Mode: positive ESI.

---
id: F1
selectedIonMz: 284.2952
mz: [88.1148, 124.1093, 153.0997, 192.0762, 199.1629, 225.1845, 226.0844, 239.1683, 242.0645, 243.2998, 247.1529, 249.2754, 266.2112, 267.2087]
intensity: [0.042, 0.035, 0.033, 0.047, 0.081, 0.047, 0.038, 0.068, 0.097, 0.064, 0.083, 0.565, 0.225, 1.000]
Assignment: Ion formula probably C18H38NO+. Some main peaks are unassigned, so the spectrum may be mixed. Retention time: 8.8 min.

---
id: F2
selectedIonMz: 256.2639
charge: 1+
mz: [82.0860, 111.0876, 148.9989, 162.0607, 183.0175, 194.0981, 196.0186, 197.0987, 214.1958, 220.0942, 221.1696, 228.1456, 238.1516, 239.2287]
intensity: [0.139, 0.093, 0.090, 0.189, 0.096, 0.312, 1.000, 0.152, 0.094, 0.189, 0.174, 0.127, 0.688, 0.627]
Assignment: Ion formula probably C16H34NO+. This scan alone may not settle the call. Some main peaks are unassigned, so the spectrum may be mixed. Retention time: 8.8 min.

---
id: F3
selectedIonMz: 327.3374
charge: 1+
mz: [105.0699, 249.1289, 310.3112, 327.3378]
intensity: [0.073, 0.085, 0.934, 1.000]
label: ["C8H9+", null, "C20H40NO+ (NH3 lost)", "C20H43N2O+ precursor"]
Assignment: Likely formula C20H42N2O ([M+H]+, ion C20H43N2O+). Retention time: 9.0 min.
Possible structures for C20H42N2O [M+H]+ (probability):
N-(2-aminoethyl)octadecanamide, CCCCCCCCCCCCCCCCCC(=O)NCCN (30%)
something else (70%)

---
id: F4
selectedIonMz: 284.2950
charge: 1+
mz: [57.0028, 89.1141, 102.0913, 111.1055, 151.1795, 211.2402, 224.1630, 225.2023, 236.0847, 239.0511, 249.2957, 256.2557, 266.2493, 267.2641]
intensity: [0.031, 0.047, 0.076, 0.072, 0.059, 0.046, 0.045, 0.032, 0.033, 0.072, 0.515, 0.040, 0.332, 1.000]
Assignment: Ion formula probably C18H38NO+. This scan alone may not settle the call. Some main peaks are unassigned, so the spectrum may be mixed. Retention time: 9.2 min.

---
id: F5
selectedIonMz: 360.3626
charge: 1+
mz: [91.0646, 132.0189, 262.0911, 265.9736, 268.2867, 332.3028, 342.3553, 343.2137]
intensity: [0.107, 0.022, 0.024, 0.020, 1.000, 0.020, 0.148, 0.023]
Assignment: The ion is C25H46N+. This scan alone may not settle the call. Some main peaks are unassigned, so the spectrum may be mixed. Retention time: 9.5 min.

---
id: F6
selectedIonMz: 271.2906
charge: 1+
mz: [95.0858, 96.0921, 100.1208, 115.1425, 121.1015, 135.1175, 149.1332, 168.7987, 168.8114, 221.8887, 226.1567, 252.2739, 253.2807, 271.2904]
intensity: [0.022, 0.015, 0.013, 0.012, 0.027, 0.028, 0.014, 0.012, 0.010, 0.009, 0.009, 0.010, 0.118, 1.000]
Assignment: Mass differences fit H2O to 253.2807. Retention time: 10.1 min.

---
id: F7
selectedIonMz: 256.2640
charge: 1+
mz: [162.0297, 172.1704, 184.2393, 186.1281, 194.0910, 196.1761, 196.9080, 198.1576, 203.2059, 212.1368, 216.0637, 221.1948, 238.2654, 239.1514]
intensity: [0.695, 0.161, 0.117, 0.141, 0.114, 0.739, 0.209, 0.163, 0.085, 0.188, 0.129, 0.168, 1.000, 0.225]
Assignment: Low-mass fragments fit 172.1704 C10H22NO+. Retention time: 10.2 min.

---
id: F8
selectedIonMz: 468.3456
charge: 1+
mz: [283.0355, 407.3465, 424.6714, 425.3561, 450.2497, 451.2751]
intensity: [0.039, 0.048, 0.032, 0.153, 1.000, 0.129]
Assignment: Ion formula probably C23H51NO6P+. This scan alone may not settle the call. Some main peaks are unassigned, so the spectrum may be mixed. Retention time: 10.7 min.

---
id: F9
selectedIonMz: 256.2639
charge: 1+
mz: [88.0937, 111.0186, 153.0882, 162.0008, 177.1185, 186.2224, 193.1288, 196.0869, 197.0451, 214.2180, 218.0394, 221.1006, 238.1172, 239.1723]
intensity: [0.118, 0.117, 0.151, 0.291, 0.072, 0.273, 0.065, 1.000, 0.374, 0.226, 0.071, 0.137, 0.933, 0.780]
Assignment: Ion formula probably C16H34NO+. Some main peaks are unassigned, so the spectrum may be mixed. Retention time: 10.8 min.

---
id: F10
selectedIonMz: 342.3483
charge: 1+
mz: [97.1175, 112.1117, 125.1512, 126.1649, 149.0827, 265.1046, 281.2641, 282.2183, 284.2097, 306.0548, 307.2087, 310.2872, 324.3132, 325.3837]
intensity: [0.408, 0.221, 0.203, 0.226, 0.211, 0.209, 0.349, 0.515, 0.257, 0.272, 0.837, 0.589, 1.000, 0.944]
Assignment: Low-mass fragments fit 112.1117 C7H14N+. Retention time: 11.2 min.

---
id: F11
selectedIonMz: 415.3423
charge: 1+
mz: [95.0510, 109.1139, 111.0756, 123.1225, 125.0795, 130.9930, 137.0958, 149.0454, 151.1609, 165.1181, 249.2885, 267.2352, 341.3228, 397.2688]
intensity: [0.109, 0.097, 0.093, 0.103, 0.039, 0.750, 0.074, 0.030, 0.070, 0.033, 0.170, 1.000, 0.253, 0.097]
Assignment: The ion is C24H47O5+. This scan alone may not settle the call. Some main peaks are unassigned, so the spectrum may be mixed. Retention time: 11.3 min.

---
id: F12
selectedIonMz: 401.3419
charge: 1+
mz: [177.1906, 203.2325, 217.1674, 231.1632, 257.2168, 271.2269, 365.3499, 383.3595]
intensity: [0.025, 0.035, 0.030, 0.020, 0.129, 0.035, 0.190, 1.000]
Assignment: Ion formula probably C27H45O2+. This scan alone may not settle the call. Some main peaks are unassigned, so the spectrum may be mixed. Retention time: 11.7 min.

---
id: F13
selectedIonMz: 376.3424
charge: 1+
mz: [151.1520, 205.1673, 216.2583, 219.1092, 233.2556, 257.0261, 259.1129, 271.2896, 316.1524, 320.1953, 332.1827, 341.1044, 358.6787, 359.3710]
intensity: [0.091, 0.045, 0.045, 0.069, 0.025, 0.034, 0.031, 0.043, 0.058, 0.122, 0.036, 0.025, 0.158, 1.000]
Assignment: Ion formula probably C21H46NO4+. Another ion of the same compound would help confirm this. Some main peaks are unassigned, so the spectrum may be mixed. Retention time: 12.1 min.

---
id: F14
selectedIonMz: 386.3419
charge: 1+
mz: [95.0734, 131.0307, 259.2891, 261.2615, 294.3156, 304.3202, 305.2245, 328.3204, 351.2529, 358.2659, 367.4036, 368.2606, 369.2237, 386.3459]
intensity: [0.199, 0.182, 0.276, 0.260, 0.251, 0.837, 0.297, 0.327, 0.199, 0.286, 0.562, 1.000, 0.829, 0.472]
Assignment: Ion formula probably C26H44NO+. This scan alone may not settle the call. Some main peaks are unassigned, so the spectrum may be mixed. Retention time: 12.7 min.

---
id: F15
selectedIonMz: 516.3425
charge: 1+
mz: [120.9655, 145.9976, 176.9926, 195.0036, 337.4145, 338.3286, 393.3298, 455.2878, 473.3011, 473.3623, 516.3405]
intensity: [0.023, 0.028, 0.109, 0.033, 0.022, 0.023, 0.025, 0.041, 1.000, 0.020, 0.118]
label: [null, null, "C3H7NaO5P+", null, null, null, null, null, "C23H47NaO6P+ (C2H5N lost)", null, "C25H52NNaO6P+ precursor"]
Assignment: Probably LPE O-20:1, C25H52NO6P, as [M+Na]+. Retention time: 12.8 min.

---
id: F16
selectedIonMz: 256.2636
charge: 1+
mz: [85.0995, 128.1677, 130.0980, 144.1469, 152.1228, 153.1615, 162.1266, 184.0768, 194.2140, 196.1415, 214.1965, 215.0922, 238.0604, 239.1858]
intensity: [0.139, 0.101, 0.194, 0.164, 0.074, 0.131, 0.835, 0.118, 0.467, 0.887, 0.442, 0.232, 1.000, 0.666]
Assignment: Ion formula probably C16H34NO+. This scan alone may not settle the call. Some main peaks are unassigned, so the spectrum may be mixed. Retention time: 12.8 min.

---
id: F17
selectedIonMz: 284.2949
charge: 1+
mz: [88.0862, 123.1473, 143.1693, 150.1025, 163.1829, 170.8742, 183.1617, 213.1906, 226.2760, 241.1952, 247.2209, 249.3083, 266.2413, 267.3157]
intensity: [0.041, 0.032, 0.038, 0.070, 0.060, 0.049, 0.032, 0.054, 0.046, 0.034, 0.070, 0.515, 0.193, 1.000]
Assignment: Ion formula probably C18H38NO+. Some main peaks are unassigned, so the spectrum may be mixed. Retention time: 12.8 min.

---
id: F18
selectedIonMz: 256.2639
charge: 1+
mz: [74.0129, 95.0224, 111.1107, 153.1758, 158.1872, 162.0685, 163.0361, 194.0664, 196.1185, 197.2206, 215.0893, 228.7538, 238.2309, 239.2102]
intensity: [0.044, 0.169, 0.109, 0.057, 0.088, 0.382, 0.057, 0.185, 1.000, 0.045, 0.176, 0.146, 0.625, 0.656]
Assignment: Ion formula probably C16H34NO+. Some main peaks are unassigned, so the spectrum may be mixed. Retention time: 13.7 min.

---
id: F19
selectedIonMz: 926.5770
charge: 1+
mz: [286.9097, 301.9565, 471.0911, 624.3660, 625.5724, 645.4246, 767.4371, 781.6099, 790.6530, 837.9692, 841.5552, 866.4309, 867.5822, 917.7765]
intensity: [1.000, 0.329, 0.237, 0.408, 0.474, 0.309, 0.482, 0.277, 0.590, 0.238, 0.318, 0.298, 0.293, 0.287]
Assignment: Ion formula probably C49H85NO13P+. Retention time: 14.7 min.

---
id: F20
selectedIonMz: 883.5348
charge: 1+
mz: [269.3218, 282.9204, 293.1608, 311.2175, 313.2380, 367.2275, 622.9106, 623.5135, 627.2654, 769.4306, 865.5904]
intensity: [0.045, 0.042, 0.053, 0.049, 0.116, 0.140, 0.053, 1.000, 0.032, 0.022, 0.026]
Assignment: Ion formula probably C47H80O13P+. This scan alone may not settle the call. Retention time: 15.0 min.

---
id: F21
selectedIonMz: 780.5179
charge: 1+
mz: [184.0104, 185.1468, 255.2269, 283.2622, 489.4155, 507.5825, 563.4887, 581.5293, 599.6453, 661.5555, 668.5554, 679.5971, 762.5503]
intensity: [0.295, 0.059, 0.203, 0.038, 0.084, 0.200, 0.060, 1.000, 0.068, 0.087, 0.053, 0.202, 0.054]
label: [null, null, null, null, "C28H57O6+", null, null, "C40H69O2+", null, null, null, null, null]
Assignment: A weak lead: PS 37:4, C43H76NO10P, [M+H-H2O]+. Retention time: 15.7 min.

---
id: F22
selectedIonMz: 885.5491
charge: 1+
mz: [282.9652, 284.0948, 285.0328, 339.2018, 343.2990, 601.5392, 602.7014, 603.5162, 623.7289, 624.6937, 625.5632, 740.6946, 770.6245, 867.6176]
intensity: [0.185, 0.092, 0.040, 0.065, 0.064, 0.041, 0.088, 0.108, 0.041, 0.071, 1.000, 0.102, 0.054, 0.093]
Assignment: Ion formula probably C47H82O13P+. Another ion of the same compound would help confirm this. Retention time: 16.0 min.

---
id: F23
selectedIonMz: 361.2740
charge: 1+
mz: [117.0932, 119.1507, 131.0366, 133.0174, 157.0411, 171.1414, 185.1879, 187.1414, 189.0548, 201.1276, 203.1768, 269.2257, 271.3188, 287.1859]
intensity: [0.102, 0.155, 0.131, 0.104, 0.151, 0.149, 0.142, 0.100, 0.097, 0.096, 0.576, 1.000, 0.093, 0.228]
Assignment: The ion is C23H37O3+. Some main peaks are unassigned, so the spectrum may be mixed. Retention time: 17.1 min.

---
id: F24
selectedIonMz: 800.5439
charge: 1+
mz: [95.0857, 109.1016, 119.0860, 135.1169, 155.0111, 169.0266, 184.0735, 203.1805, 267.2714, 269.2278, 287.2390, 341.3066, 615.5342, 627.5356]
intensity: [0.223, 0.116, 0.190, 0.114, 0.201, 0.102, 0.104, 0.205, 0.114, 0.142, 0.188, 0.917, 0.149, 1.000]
label: ["C7H11+", "C8H13+", "C9H11+", "C10H15+", "C3H8O5P+", "C4H10O5P+", "C5H15NO4P+", "C15H23+", null, "C20H29+", null, "C21H41O3+", "C40H71O4+", "C41H71O4+"]
Assignment: Likely formula C43H78NO10P ([M+H]+, ion C43H79NO10P+). Class: Glycerophospholipids. Retention time: 18.2 min.

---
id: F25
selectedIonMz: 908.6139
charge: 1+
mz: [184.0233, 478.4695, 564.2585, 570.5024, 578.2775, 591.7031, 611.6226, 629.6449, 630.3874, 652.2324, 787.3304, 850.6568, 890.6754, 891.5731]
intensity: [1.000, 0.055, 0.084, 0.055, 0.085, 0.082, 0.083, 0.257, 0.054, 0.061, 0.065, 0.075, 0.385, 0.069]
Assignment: Ion formula probably C47H89NO13P+. What was isolated is the M+2 isotope of that ion. Retention time: 18.4 min.

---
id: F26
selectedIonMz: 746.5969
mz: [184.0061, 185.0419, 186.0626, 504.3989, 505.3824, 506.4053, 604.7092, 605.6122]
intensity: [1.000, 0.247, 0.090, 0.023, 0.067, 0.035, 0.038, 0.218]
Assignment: Ion formula probably C42H83NO7P+. What was isolated is the M+2 isotope of that ion. Retention time: 21.8 min.

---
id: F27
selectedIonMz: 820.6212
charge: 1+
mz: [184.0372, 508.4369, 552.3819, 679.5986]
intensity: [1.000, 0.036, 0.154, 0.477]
label: ["C4H11NO5P+", null, "C31H55NO5P+", null]
Assignment: A weak lead: PC O-40:6, C48H86NO7P, [M+H]+. This scan alone may not settle the call. Retention time: 22.0 min.

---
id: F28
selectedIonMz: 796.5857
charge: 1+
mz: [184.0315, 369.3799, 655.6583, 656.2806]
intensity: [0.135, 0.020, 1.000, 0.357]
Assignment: Ion formula probably C45H83NO8P+. Some main peaks are unassigned, so the spectrum may be mixed. Retention time: 22.8 min.

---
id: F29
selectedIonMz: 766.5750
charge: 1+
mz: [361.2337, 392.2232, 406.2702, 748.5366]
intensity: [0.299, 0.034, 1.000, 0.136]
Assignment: Ion formula probably C44H81NO7P+. Retention time: 22.9 min.

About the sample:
Species: Homo sapiens
MS platform: LTQ Orbitrap Velos
Preparation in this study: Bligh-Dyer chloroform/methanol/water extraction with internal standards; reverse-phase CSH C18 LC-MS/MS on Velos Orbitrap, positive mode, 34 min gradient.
Sample: material: cells; treatment: SARS-CoV-2 infection (USA-WA1/2020); strain: HEK293T-ACE2
Data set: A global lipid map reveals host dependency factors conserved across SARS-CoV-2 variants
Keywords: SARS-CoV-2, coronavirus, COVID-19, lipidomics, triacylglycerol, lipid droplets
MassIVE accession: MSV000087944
